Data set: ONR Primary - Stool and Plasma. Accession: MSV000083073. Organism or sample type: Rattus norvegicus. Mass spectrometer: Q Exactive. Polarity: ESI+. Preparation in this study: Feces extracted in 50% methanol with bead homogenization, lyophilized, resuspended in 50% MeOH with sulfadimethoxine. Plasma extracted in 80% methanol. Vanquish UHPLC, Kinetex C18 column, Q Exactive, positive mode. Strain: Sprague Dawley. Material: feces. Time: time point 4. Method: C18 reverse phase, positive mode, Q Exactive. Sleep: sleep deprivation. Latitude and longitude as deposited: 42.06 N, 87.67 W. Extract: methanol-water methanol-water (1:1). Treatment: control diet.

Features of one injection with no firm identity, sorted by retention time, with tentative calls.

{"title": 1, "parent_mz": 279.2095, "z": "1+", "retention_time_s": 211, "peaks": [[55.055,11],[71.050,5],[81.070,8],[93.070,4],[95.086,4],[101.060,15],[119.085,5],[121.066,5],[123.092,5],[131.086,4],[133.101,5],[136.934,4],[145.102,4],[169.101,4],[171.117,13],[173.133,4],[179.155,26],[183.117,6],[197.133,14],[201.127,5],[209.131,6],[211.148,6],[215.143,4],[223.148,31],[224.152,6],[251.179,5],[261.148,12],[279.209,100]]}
Precursor loses C2H4 to 251.179, C4H8 to 223.148, C5H8 to 211.148. Low-mass fragments fit 173.133 C13H17+, 171.117 C13H15+, 145.102 C11H13+, 133.101 C10H13+, 131.086 C10H11+, 121.066 C8H9O+, 119.085 C9H11+, 95.086 C7H11+, 93.070 C7H9+, 81.070 C6H9+.

{"title": 2, "parent_mz": 349.2371, "z": "1+", "retention_time_s": 215, "peaks": [[81.071,21,"C6H9+"],[93.070,22,"C7H9+"],[95.086,22,"C7H11+"],[105.070,27,"C8H9+"],[107.086,27,"C8H11+"],[109.102,10,"C8H13+"],[119.086,18,"C9H11+"],[121.101,17,"C9H13+"],[131.086,18,"C10H11+"],[133.101,24,"C10H13+"],[135.117,17,"C10H15+"],[145.101,25,"C11H13+"],[147.117,26,"C11H15+"],[157.101,17,"C12H13+"],[159.117,21,"C12H15+"],[163.111,16,"C11H15O+"],[169.101,10,"C13H13+"],[171.117,13,"C13H15+"],[173.133,11,"C13H17+"],[175.112,12,"C12H15O+"],[185.133,10,"C14H17+"],[271.206,10,"C19H27O+"],[277.195,12,"C21H25+"],[295.206,36,"C21H27O+"],[313.216,41,"C21H29O2+"],[319.227,10,"C20H31O3+"],[331.227,44,"C21H31O3+"],[349.238,100,"C21H33O4+ (precursor)"]]}
Tentatively Alfadolone, CC12CC(=O)C3C(CCC4CC(O)CCC43C)C1CCC2C(=O)CO or a related isomer (C21H32O4, [M+H]+). Class: Steroids and steroid derivatives. Confidence 0.69.
Possible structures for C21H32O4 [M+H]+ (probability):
  Alfadolone, CC12CC(=O)C3C(CCC4CC(O)CCC43C)C1CCC2C(=O)CO, p=30%
  CC(=O)C1(O)CCC2C3CCC4CC(O)CCC4(C)C3C(=O)CC21C, p=20%
  CC(=O)C1CCC2C3CCC4CC(O)C(O)CC4(C)C3C(=O)CC12C, p=7%
  none of these, p=43%

{"title": 3, "parent_mz": 304.2117, "z": "1+", "retention_time_s": 215, "peaks": [[74.024,10,"C2H4NO2+"],[81.071,6,"C6H9+"],[91.906,10],[95.086,15,"C7H11+"],[103.107,7],[109.101,8,"C8H13+"],[119.086,7,"C9H11+"],[124.076,7,"C7H10NO+"],[136.112,6,"C9H14N+"],[145.102,6,"C11H13+"],[166.086,6,"C9H12NO2+"],[175.072,6],[175.112,6,"C12H15O+"],[180.102,100],[181.106,9],[222.186,49,"C14H24NO+"],[240.196,63,"C14H26NO2+"],[258.207,13,"C14H28NO3+"],[268.191,21,"C15H26NO3+"],[286.201,14],[304.212,15,"C15H30NO5+ (precursor)"]]}
Ion C15H30NO5+, likely [M+H]+ of C15H29NO5; structure open. Class: Carboxylic acids and derivatives. Confidence 0.98.

{"title": 4, "parent_mz": 397.3097, "z": "1+", "retention_time_s": 217, "peaks": [[81.071,21,"C6H9+"],[93.070,13,"C7H9+"],[95.086,13,"C7H11+"],[105.071,10,"C8H9+"],[107.086,15,"C8H11+"],[109.102,35,"C8H13+"],[119.086,9,"C9H11+"],[121.102,13,"C9H13+"],[121.141,7],[131.086,7,"C10H11+"],[133.101,9,"C10H13+"],[135.117,7,"C10H15+"],[145.101,20,"C11H13+"],[147.117,12,"C11H15+"],[157.102,17,"C12H13+"],[159.117,18,"C12H15+"],[173.133,11,"C13H17+"],[197.133,10,"C15H17+"],[211.148,11,"C16H19+"],[213.165,8,"C16H21+"],[253.195,17],[271.206,14,"C19H27O+"],[285.222,9,"C20H29O+"],[360.746,6],[379.300,24,"C27H39O+"],[397.311,100,"C27H41O2+ (precursor)"]]}
Composition C27H41O2+; not identified further. Class: Steroids and steroid derivatives. This scan alone may not settle the call. Confidence 0.97.

{"title": 5, "parent_mz": 371.2579, "z": "1+", "retention_time_s": 220, "peaks": [[81.071,14,"C6H9+"],[93.070,9,"C7H9+"],[95.086,20,"C7H11+"],[105.070,11,"C8H9+"],[107.086,14,"C8H11+"],[119.086,9,"C9H11+"],[123.081,13,"C8H11O+"],[131.086,10,"C10H11+"],[133.101,14,"C10H13+"],[135.117,12,"C10H15+"],[145.101,15,"C11H13+"],[147.117,10,"C11H15+"],[157.101,20,"C12H13+"],[159.117,19,"C12H15+"],[171.117,12,"C13H15+"],[175.112,18,"C12H15O+"],[183.117,10,"C14H15+"],[185.133,9,"C14H17+"],[197.133,10,"C15H17+"],[199.148,11,"C15H19+"],[211.149,17,"C16H19+"],[213.164,10,"C16H21+"],[229.158,9],[317.226,14,"C24H29+"],[335.238,31,"C24H31O+"],[353.247,88,"C24H33O2+"],[354.252,11],[371.259,100,"C24H35O3+ (precursor)"]]}
Ion C24H35O3+, likely [M+H-2H2O]+ of C24H38O5; structure open. Class: Steroids and steroid derivatives. Confidence 0.78.
Possible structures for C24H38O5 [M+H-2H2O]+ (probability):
  CC(CCC(=O)O)C1CCC2C3C(=CC(O)C12C)C1(C)CCC(O)CC1CC3O, p=12%
  CC(CCC(=O)O)C1CCC2C3C(=O)C(O)C4CC(O)CCC4(C)C3CCC12C, p=10%
  CC(CCC(=O)O)C1CCC2C3C(O)C=C4CC(O)CCC4(C)C3C(O)CC12C, p=3%
  none of these, p=75%

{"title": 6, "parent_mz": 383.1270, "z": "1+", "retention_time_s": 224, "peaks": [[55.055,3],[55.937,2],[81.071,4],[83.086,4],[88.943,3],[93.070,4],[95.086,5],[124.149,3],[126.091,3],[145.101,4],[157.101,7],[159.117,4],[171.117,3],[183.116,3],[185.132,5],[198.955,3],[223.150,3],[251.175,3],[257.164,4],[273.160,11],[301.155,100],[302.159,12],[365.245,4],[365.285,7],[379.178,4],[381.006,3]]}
Low-mass fragments fit 157.101 C12H13+, 95.086 C7H11+. Ranked ion formulas (unconfirmed): C17H23N2O6S+ (59% of fragment height).

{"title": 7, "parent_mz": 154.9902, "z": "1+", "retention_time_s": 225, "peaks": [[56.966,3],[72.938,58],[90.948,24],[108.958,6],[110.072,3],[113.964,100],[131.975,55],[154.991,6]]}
Likely inorganic or metal-containing ion. Confidence 0.80.

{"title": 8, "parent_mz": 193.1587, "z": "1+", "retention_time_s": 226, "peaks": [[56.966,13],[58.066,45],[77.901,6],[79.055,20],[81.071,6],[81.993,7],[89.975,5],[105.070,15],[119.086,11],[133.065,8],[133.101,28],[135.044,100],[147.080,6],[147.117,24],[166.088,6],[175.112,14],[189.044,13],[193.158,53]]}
Composition C13H21O+; not identified further. This scan alone may not settle the call. Some main peaks are unassigned, so the spectrum may be mixed.

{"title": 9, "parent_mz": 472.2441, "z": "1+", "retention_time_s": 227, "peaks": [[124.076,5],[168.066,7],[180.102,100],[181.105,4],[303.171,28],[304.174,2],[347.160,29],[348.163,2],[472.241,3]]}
Ranked ion formulas (unconfirmed): C25H34N3O6+ (83% of fragment height).

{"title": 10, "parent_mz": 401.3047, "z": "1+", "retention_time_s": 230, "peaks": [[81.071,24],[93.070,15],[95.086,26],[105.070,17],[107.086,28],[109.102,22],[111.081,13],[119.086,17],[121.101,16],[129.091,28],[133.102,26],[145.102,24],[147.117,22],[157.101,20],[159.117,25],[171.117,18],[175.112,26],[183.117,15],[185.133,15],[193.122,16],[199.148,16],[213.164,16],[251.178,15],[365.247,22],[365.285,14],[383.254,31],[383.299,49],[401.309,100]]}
Precursor loses 2 H2O to 365.285. Low-mass fragments fit 171.117 C13H15+, 159.117 C12H15+, 157.101 C12H13+, 147.117 C11H15+, 145.102 C11H13+, 133.102 C10H13+, 129.091 C7H13O2+, 121.101 C9H13+, 119.086 C9H11+, 111.081 C7H11O+, 109.102 C8H13+, 107.086 C8H11+, 105.070 C8H9+, 95.086 C7H11+, 93.070 C7H9+, 81.071 C6H9+.

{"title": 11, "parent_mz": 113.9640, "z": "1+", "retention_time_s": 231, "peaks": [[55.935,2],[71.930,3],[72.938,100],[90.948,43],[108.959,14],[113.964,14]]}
Reads as iron adduct ion (FeC2H4NO+). Confidence 0.97.

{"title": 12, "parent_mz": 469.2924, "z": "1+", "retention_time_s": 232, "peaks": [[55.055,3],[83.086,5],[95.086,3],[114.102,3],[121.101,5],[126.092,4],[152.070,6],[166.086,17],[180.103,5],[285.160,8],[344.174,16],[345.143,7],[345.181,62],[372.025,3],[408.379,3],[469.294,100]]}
Composition C27H42NaO5+; not identified further. This ion alone may not settle the call.

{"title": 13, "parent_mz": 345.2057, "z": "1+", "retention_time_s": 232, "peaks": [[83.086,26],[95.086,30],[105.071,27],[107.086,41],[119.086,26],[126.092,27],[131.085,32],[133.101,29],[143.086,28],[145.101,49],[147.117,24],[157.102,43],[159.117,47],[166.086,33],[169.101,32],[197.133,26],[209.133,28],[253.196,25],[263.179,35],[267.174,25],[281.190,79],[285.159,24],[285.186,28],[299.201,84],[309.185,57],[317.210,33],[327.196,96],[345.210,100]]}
Precursor loses H2O to 327.196, 2 H2O to 309.185, CH2O2 to 299.201, CH2O2 + H2O to 281.190. Low-mass fragments fit 169.101 C13H13+, 159.117 C12H15+, 157.102 C12H13+, 147.117 C11H15+, 145.101 C11H13+, 143.086 C11H11+, 133.101 C10H13+, 131.085 C10H11+, 126.092 C7H12NO+, 119.086 C9H11+, 107.086 C8H11+, 105.071 C8H9+, 95.086 C7H11+, 83.086 C6H11+.

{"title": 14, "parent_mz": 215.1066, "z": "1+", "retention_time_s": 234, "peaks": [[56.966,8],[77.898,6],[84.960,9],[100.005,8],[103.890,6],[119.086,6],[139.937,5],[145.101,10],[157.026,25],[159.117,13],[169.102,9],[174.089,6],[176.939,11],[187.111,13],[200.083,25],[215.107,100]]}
Composition C14H15O2+; not identified further. This scan alone may not settle the call.

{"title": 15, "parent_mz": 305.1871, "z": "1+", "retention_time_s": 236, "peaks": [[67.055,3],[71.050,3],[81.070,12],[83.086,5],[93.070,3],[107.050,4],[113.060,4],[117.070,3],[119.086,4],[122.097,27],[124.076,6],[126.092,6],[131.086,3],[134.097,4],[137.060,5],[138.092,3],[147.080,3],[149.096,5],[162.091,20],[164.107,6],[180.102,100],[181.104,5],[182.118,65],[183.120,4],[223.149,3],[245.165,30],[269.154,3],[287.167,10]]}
Low-mass fragments fit 149.096 C10H13O+, 126.092 C7H12NO+, 124.076 C7H10NO+, 122.097 C8H12N+, 81.070 C6H9+. Ranked ion formulas (unconfirmed): C17H25N2O3+ (86% of fragment height).

{"title": 16, "parent_mz": 333.2419, "z": "1+", "retention_time_s": 236, "peaks": [[81.071,15,"C6H9+"],[93.071,9,"C7H9+"],[95.086,12,"C7H11+"],[105.070,25,"C8H9+"],[107.086,14,"C8H11+"],[109.101,8,"C8H13+"],[119.086,11,"C9H11+"],[121.102,11,"C9H13+"],[131.086,12,"C10H11+"],[133.101,19,"C10H13+"],[145.101,16,"C11H13+"],[147.117,16,"C11H15+"],[157.101,14,"C12H13+"],[159.117,11,"C12H15+"],[171.117,9,"C13H15+"],[175.112,9,"C12H15O+"],[209.133,8],[251.179,16,"C19H23+"],[269.190,16,"C19H25O+"],[271.169,10,"C18H23O2+"],[279.211,9,"C21H27+"],[285.186,13,"C19H25O2+"],[287.201,14,"C19H27O2+"],[297.185,27],[297.222,9,"C21H29O+"],[303.196,12,"C19H27O3+"],[315.195,56],[333.243,100,"C21H33O3+ (precursor)"]]}
Composition C21H33O3+; not identified further. This scan alone may not settle the call. Confidence 0.98.
Possible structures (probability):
  Alfaxalone, CC(=O)C1CCC2C3CCC4CC(O)CCC4(C)C3C(=O)CC12C as [M+H]+, p=26%
  Pregnanetriolone, CC(O)C1(O)CCC2C3CCC4CC(O)CCC4(C)C3C(=O)CC21C as [M+H-H2O]+, p=13%
  Tetrahydrocorticosterone, CC12CC(O)C3C(CCC4CC(O)CCC43C)C1CCC2C(=O)CO as [M+H-H2O]+, p=13%
  21-Hydroxypregnenolone, CC12CCC(O)CC1=CCC1C2CCC2(C)C(C(=O)CO)CCC12 as [M+H]+, p=12%
  none of these, p=36%

{"title": 17, "parent_mz": 459.2719, "z": "1+", "retention_time_s": 236, "peaks": [[78.059,6],[81.071,14,"C6H9+"],[87.020,7],[95.086,12,"C7H11+"],[107.086,8,"C8H11+"],[109.101,11,"C8H13+"],[121.102,7,"C9H13+"],[153.933,7],[171.118,9,"C13H15+"],[303.893,8],[441.308,9],[459.271,100,"C25H40NaO6+ (precursor)"]]}
Tentative composition C25H40NaO6+. Confidence 0.74.

{"title": 18, "parent_mz": 443.2402, "z": "1+", "retention_time_s": 237, "peaks": [[81.070,5,"C6H9+"],[93.070,3,"C7H9+"],[95.086,3,"C7H11+"],[99.081,4,"C6H11O+"],[105.070,2,"C8H9+"],[107.086,3,"C8H11+"],[109.101,8,"C8H13+"],[119.085,4,"C9H11+"],[121.102,2,"C9H13+"],[133.102,3,"C10H13+"],[140.068,2],[145.101,3,"C11H13+"],[157.100,2],[168.101,4],[171.116,3],[195.118,2,"C15H15+"],[199.148,3,"C15H19+"],[215.144,2,"C15H19O+"],[251.178,3],[261.152,3],[299.201,3,"C20H27O2+"],[345.243,3,"C22H33O3+"],[348.061,2],[371.257,3,"C22H36NaO3+"],[403.244,3],[425.228,24],[426.228,3],[443.240,100,"C24H36NaO6+ (precursor)"]]}
Ion C24H36NaO6+, likely [M+Na]+ of C24H36O6; structure open. Class: Steroids and steroid derivatives. Confidence 0.92.

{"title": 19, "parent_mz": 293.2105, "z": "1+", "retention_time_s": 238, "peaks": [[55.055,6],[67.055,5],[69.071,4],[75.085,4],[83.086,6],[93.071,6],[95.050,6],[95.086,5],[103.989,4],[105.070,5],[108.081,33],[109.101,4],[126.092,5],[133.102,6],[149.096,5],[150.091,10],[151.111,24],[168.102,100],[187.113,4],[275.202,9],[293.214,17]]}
Composition C18H29O3+; not identified further. Some main peaks are unassigned, so the spectrum may be mixed.
